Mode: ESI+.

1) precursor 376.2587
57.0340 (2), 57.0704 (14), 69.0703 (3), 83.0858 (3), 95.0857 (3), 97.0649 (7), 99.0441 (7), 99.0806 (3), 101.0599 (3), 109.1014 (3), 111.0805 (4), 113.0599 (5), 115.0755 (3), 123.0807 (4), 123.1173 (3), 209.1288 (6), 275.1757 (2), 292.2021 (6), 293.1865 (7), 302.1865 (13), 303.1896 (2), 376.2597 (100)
[M+H]+ of C21H33N3O3; best candidate, uncertain: CC(C)(C)C(=O)Nc1cc(NC(=O)C(C)(C)C)cc(NC(=O)C(C)(C)C)c1. This scan alone may not settle the call. Estimated probability 0.64. Elutes at 4.6 min.
Annotated peaks: 57.0340 C3H5O+; 57.0704 C4H9+; 69.0703 C5H9+; 83.0858 C6H11+; 95.0857 C7H11+; 97.0649 C6H9O+; 99.0441 C5H7O2+; 99.0806 C6H11O+; 101.0599 C5H9O2+; 109.1014 C8H13+; 111.0805 C7H11O+; 113.0599 C6H9O2+; 115.0755 C6H11O2+; 123.1173 C9H15+; 209.1288 C11H17N2O2+; 275.1757 C16H23N2O2+; 292.2021 C16H26N3O2+; 293.1865 C16H25N2O3+; 302.1865 C17H24N3O2+; 376.2597 precursor
Ranked candidates for C21H33N3O3 [M+H]+: CC(C)(C)C(=O)Nc1cc(NC(=O)C(C)(C)C)cc(NC(=O)C(C)(C)C)c1, p=0.64; other, p=0.36

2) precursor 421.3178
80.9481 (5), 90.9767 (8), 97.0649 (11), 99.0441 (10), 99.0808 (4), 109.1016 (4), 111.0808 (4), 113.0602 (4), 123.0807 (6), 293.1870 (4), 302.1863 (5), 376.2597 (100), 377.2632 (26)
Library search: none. Formula candidates: C23H41N4O3+, score 0.13. Neutral losses: C2H7N to 376.2597. Fragments with one fitting formula: 99.0441 C5H7O2+, 97.0649 C6H9O+. Elutes at 4.6 min.

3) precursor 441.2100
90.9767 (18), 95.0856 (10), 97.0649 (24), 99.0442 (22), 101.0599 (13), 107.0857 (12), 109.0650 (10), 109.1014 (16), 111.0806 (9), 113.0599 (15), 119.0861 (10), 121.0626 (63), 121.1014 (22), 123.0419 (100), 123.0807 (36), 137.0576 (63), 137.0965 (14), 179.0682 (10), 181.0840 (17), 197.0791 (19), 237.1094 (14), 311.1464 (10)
Tentative composition C20H34NaO9+. Estimated probability 0.55. Elutes at 4.7 min.
Annotated peaks: 95.0856 C7H11+; 97.0649 C6H9O+; 99.0442 C5H7O2+; 101.0599 C5H9O2+; 107.0857 C8H11+; 109.0650 C7H9O+; 109.1014 C8H13+; 111.0806 C7H11O+; 113.0599 C6H9O2+; 119.0861 C9H11+; 121.0626 C6H10NaO+; 123.0419 C5H8NaO2+; 137.0576 C6H10NaO2+; 137.0965 C9H13O+; 179.0682 C8H12NaO3+; 181.0840 C8H14NaO3+; 197.0791 C8H14NaO4+; 237.1094 C11H18NaO4+; 311.1464 C14H24NaO6+

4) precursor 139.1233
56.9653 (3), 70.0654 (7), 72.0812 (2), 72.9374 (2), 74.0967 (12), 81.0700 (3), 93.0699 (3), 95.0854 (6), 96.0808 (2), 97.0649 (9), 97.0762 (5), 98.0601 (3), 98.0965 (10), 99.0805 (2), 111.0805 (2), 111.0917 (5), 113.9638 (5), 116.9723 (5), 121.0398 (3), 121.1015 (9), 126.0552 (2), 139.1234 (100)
Tentative composition C8H15N2+. This spectrum alone may not be enough to confirm it. Estimated probability 0.80. Elutes at 4.7 min.
Annotated peaks: 70.0654 C4H8N+; 72.0812 C4H10N+; 74.0967 C4H12N+; 81.0700 C6H9+; 93.0699 C7H9+; 95.0854 C7H11+; 96.0808 C6H10N+; 97.0762 C5H9N2+; 98.0965 C6H12N+; 111.0917 C6H11N2+; 139.1234 precursor

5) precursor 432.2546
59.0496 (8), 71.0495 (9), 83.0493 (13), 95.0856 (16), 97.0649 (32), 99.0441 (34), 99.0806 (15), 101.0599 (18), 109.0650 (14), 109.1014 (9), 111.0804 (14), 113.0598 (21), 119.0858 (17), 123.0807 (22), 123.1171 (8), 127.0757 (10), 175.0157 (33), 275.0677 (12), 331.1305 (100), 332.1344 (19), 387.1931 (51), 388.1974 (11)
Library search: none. Formula: undetermined. Fragments with one fitting formula: 127.0757 C7H11O2+, 123.1171 C9H15+, 119.0858 C9H11+, 113.0598 C6H9O2+, 109.1014 C8H13+, 109.0650 C7H9O+, 101.0599 C5H9O2+, 99.0806 C6H11O+, 99.0441 C5H7O2+, 97.0649 C6H9O+, 95.0856 C7H11+, 83.0493 C5H7O+, 71.0495 C4H7O+, 59.0496 C3H7O+. Elutes at 4.7 min.

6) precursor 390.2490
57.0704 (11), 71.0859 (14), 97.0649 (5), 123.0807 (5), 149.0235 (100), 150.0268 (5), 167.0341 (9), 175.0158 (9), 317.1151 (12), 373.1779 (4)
Tentative composition C19H36NO7+. This scan alone may not settle the call. Estimated probability 0.80. Elutes at 4.7 min.
Annotated peaks: 57.0704 C4H9+; 71.0859 C5H11+; 97.0649 C6H9O+; 149.0235 C8H5O3+; 167.0341 C8H7O4+

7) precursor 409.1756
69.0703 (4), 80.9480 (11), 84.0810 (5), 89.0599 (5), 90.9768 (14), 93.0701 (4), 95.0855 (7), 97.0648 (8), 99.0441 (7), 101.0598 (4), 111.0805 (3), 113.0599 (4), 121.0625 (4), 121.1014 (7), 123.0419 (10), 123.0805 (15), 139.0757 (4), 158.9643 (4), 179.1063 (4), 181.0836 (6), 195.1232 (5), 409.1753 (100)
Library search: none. Formula: undetermined. Fragments with one fitting formula: 113.0599 C6H9O2+, 111.0805 C7H11O+, 101.0598 C5H9O2+, 99.0441 C5H7O2+, 97.0648 C6H9O+, 95.0855 C7H11+, 93.0701 C7H9+, 89.0599 C4H9O2+, 84.0810 C5H10N+, 69.0703 C5H9+. Commonly read as 89.0599 (polyethylene glycol unit), 84.0810 (lysine or pipecolate immonium), though other structures fit. Elutes at 4.7 min.

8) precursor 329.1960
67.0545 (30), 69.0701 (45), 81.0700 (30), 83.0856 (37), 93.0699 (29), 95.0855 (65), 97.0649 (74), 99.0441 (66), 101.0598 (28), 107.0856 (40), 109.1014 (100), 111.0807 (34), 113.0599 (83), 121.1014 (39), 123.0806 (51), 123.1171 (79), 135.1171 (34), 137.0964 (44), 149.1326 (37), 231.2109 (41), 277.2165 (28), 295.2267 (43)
Tentative composition C17H29O6+. Estimated probability 0.80. Elutes at 4.7 min.
Annotated peaks: 67.0545 C5H7+; 69.0701 C5H9+; 81.0700 C6H9+; 83.0856 C6H11+; 93.0699 C7H9+; 95.0855 C7H11+; 97.0649 C6H9O+; 99.0441 C5H7O2+; 101.0598 C5H9O2+; 107.0856 C8H11+; 109.1014 C8H13+; 111.0807 C7H11O+; 113.0599 C6H9O2+; 123.1171 C9H15+; 135.1171 C10H15+; 137.0964 C9H13O+; 149.1326 C11H17+

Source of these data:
Organism: Mus musculus
MS platform: Q Exactive
Preparation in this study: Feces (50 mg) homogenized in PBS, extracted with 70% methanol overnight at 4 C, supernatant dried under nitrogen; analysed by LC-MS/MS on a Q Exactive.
Material: feces
Treatment: mono-colonized with Lactobacillus plantarum
Dataset: Mono-Colonized GF Reporter Mice
